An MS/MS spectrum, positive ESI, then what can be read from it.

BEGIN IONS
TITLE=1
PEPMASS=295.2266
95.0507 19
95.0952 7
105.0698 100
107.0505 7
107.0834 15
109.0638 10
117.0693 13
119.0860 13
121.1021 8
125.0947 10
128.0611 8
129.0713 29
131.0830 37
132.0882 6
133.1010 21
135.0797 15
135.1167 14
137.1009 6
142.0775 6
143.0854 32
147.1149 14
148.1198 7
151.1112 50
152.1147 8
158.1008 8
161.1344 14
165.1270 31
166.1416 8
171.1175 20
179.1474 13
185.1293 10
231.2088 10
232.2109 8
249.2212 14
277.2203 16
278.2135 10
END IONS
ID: Ion C18H31O3+, likely [M+H]+ of C18H30O3; structure open. Estimated probability 0.82. RT 376 s.
Peak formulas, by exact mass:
m/z 105.0698 C8H9+
m/z 109.0638 C7H9O+
m/z 117.0693 C9H9+
m/z 119.0860 C9H11+
m/z 135.0797 C9H11O+
m/z 135.1167 C10H15+
m/z 143.0854 C11H11+
m/z 151.1112 C10H15O+
m/z 165.1270 C11H17O+
m/z 249.2212 C17H29O+ loss of CH2O2

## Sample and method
Source: Atta texana
MS platform: maXis
Extract: dichloromethane-methanol (2:1)
Material: fungus garden
Setting: fungus garden layer D
Method: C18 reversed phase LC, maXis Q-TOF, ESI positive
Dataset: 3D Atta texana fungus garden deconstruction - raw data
